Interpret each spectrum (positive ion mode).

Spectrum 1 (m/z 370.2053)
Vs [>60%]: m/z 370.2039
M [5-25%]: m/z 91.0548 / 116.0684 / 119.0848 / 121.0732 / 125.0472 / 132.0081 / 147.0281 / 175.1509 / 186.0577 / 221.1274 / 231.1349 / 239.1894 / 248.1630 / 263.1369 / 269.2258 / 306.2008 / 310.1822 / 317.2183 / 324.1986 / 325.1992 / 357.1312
Neutral losses: CH2O2 to 324.1986. Ion formula probably C19H32NO4S+. This scan alone may not settle the call. It comes off at 283 s.

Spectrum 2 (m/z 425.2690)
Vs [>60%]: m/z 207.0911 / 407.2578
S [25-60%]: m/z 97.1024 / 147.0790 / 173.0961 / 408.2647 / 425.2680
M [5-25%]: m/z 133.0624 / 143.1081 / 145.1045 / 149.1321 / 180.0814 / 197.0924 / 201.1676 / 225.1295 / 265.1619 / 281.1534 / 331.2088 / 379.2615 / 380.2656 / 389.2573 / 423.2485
Neutral losses: H2O to 407.2578, CH2O2 to 379.2615. Ion formula probably C27H37O4+. It comes off at 280 s.

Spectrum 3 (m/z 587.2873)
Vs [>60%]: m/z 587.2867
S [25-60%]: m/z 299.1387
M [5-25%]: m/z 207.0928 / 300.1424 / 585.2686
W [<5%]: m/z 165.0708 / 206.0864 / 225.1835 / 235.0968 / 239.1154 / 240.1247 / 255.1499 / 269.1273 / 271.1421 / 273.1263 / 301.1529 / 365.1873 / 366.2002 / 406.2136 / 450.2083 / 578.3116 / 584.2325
Ion formula probably C33H39N4O6+. Confidence 0.82. It comes off at 279 s.
Ranked candidates for C33H38N4O6 [M+H]+: CC=C1C(=Cc2[nH]c(C=c3[nH]c(=CC4=NC(=O)C(CC)=C4C)c(C)c3CCC(=O)O)c(CCC(=O)O)c2C)N=C(O)C1C 0.07 | C=CC1=C(C)C(=Cc2[nH]c(Cc3[nH]c(C=C4NC(=O)C(C=C)=C4C)c(C)c3CCC(O)O)c(CCC(=O)O)c2C)NC1=O 0.04 | other 0.89

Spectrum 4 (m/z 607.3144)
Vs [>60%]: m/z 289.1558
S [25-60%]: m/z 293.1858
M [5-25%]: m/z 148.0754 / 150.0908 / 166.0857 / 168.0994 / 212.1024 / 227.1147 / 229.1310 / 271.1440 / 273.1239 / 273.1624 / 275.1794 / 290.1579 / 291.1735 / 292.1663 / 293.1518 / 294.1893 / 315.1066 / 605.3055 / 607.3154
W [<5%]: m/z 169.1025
Peaks explained: 293.1858 C16H25N2O3+, 291.1735 C21H23O+, 273.1239 C15H17N2O3+, 271.1440 C16H19N2O2+. Ion formula probably C33H43N4O7+. Confidence 0.51. It comes off at 269 s.

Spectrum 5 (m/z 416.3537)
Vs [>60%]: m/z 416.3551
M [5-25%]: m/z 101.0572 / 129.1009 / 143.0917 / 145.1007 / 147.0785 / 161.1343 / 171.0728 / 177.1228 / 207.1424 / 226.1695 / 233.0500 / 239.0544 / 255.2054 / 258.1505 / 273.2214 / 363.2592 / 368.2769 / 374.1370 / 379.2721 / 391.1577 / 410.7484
Small ions: 145.1007 C11H13+, 143.0917 C5H11N4O+. No confident formula. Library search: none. It comes off at 276 s.

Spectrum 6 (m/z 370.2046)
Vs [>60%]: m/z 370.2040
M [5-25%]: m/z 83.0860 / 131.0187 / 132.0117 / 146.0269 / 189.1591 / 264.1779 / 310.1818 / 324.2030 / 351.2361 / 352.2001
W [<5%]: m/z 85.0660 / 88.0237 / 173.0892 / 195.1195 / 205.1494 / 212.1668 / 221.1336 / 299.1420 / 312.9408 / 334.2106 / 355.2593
Neutral losses: C2H4O2 to 310.1818. Ion formula probably C19H32NO4S+. It comes off at 282 s.

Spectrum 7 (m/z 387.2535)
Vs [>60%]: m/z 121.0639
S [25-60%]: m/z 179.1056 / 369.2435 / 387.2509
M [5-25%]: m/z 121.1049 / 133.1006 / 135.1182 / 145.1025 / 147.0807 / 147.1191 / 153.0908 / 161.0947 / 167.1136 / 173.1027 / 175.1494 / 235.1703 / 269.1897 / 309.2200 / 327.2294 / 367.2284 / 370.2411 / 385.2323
Neutral losses: H2O to 369.2435. The ion is C24H35O4+. This scan alone may not settle the call. Confidence 0.97. It comes off at 280 s.
Ranked candidates for C24H34O4 [M+H]+: CC12C=CC(=O)C=C1CCC1C2CCC2(C)C(C(CO)CCC(=O)O)CCC12 0.09 | 7alpha-Hydroxy-3-oxochola-1,4-dien-24-oic Acid, CC(CCC(=O)O)C1CCC2C3C(O)CC4=CC(=O)C=CC4(C)C3CCC12C 0.07 | CC(C)OCC(=O)C1CCC2C3CCC4=CC(=O)C=CC4(C)C3C(O)CC12C 0.05 | other 0.79

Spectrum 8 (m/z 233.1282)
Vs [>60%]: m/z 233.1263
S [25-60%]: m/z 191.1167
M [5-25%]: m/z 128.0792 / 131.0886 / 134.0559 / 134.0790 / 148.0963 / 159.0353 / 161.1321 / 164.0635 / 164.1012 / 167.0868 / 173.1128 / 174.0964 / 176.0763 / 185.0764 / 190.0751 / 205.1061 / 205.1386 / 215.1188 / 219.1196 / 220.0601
Neutral losses: C2H2O to 191.1167. Small ions: 161.1321 C12H17+. No confident formula. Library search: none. It comes off at 277 s.

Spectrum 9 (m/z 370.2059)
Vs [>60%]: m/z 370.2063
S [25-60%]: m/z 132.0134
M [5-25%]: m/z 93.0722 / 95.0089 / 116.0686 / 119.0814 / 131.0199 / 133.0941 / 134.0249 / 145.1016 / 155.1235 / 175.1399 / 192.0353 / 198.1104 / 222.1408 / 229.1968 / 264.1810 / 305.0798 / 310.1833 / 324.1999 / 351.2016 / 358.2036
Neutral losses: CH2O2 to 324.1999, C2H4O2 to 310.1833. Small ions: 119.0814 C4H11N2O2+. No confident formula. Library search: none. It comes off at 281 s.

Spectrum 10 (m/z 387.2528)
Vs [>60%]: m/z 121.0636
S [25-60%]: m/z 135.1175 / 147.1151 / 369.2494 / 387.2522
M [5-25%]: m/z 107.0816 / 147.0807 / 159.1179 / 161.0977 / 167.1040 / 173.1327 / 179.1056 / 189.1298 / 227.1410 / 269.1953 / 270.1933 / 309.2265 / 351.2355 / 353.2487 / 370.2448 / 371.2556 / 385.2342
Ion formula probably C24H35O4+. It comes off at 280 s.

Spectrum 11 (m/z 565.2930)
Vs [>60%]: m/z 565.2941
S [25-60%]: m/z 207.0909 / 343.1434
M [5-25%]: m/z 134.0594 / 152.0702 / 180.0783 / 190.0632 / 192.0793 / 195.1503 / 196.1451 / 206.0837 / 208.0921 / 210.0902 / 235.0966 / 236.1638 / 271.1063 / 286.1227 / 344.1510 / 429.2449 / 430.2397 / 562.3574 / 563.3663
Small ions: 152.0702 C8H10NO2+. No confident formula. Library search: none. It comes off at 288 s.

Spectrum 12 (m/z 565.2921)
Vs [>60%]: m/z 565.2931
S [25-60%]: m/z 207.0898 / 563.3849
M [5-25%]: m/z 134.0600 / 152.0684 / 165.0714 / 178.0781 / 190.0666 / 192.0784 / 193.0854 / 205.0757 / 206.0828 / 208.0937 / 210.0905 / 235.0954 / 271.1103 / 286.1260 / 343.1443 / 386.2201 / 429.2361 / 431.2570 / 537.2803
Ion formula probably C33H37N6O3+. Confidence 0.65. It comes off at 287 s.
Ranked candidates for C33H36N6O3 [M+H]+: CCCc1nc(C(=O)O)c(C(C)(C)O)n1Cc1ccc(-c2ccccc2-c2nnnn2C(C)(C)c2ccccc2)cc1 0.16 | CCCCCc1cn(-c2c(C(=O)O)cccc2C(C)(C)C)c(=O)n1Cc1ccc(-c2ccccc2-c2nn[nH]n2)cc1 0.11 | CCCc1nc(C(C)(C)O)c(C(=O)O)n1Cc1ccc(-c2ccccc2-c2nnn(C(C)(C)c3ccccc3)n2)cc1 0.07 | CCCc1nc(C(C)(C)O)c(C(=O)O)n1Cc1ccc(-c2ccccc2)c(-c2nnn(C(C)(C)c3ccccc3)n2)c1 0.04 | other 0.62

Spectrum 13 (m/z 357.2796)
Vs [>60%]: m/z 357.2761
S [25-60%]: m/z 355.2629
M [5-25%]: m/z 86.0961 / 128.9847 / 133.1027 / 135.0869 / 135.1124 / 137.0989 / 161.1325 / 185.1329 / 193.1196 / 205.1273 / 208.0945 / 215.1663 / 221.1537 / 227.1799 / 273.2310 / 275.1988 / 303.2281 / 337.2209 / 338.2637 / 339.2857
Small ions: 161.1325 C12H17+, 135.1124 C5H15N2O2+, 86.0961 C5H12N+. No confident formula. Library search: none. It comes off at 288 s.

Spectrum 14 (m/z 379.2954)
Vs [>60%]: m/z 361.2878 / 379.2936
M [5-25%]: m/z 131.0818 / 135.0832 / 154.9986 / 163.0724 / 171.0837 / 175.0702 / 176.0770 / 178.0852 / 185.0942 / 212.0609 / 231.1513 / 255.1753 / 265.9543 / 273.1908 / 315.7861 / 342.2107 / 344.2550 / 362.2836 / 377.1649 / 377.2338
Ion formula probably C22H39N2O3+. This scan alone may not settle the call. It comes off at 269 s.

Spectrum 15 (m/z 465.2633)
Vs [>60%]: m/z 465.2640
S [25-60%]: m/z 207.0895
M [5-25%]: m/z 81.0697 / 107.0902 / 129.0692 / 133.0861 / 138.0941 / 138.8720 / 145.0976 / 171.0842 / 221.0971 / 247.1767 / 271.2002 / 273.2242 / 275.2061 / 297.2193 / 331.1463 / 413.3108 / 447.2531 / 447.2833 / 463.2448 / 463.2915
Neutral losses: H2O to 447.2531. Small ions: 133.0861 C6H13O3+, 129.0692 C10H9+, 81.0697 C6H9+. No confident formula. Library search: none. It comes off at 283 s.

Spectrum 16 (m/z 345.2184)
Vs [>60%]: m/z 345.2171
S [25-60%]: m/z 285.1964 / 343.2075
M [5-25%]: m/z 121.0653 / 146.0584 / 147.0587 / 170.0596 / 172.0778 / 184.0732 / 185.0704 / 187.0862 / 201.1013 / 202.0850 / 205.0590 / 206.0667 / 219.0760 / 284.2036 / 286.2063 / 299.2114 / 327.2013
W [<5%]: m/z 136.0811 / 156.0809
Neutral losses: CH2O2 to 299.2114, C2H4O2 to 285.1964. Ion formula probably C20H29N2O3+. This scan alone may not settle the call. It comes off at 287 s.

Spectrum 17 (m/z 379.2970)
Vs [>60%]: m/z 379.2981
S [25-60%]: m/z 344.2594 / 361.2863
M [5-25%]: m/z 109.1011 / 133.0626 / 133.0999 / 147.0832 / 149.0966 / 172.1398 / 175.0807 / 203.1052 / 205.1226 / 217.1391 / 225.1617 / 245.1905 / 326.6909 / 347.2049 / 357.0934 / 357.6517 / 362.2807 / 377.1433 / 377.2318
Neutral losses: H2O to 361.2863, H2O + NH3 to 344.2594. Small ions: 109.1011 C8H13+. No confident formula. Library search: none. It comes off at 270 s.

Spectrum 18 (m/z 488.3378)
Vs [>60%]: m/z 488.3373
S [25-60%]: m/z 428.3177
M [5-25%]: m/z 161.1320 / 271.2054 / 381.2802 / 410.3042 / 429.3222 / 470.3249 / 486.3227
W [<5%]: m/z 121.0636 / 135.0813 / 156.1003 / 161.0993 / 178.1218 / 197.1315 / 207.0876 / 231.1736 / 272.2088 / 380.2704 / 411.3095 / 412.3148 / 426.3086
Neutral losses: H2O to 470.3249. C29H46NO5+; most likely C29H45NO5 as [M+H]+. No structure assigned. It comes off at 269 s.

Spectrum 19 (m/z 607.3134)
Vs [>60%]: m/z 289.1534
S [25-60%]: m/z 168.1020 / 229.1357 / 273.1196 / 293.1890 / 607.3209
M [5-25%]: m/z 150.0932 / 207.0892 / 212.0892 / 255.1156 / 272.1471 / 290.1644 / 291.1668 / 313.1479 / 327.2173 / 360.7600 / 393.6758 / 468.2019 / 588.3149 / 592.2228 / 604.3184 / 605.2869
Ion formula probably C33H43N4O7+. Confidence 0.57. It comes off at 271 s.

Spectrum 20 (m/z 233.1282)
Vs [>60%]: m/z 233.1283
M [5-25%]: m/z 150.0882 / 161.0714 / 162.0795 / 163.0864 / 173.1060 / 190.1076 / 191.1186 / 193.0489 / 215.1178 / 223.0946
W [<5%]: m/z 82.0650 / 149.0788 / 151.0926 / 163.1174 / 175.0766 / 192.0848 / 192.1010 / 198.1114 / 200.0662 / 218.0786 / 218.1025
Neutral losses: H2O to 215.1178, C2H4O2 to 173.1060. Fragment formulas: 215.1178 C13H15N2O+, 192.1010 C11H14NO2+, 173.1060 C11H13N2+, 163.0864 C9H11N2O+, 161.0714 C9H9N2O+, 82.0650 C5H8N+. Ion formula probably C13H17N2O2+. It comes off at 278 s.

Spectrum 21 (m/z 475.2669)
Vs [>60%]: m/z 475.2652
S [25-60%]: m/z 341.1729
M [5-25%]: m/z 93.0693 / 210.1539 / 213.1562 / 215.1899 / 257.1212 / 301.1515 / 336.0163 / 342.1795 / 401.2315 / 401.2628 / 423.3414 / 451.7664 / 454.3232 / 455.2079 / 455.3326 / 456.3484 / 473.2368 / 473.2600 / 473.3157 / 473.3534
Small ions: 93.0693 C7H9+. No confident formula. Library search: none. It comes off at 274 s.

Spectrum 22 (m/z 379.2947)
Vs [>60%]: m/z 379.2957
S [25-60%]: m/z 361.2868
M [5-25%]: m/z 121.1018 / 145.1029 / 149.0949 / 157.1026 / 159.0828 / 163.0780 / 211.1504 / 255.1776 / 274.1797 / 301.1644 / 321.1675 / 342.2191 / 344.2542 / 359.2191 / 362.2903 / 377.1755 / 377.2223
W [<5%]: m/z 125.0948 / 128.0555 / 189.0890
Ion formula probably C22H39N2O3+. This scan alone may not settle the call. It comes off at 279 s.

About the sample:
Organism: Homo sapiens
Acquired on: maXis
Study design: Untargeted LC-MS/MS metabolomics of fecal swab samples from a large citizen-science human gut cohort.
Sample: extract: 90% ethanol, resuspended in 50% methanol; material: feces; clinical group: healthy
Title: AmericanGut3K dataset
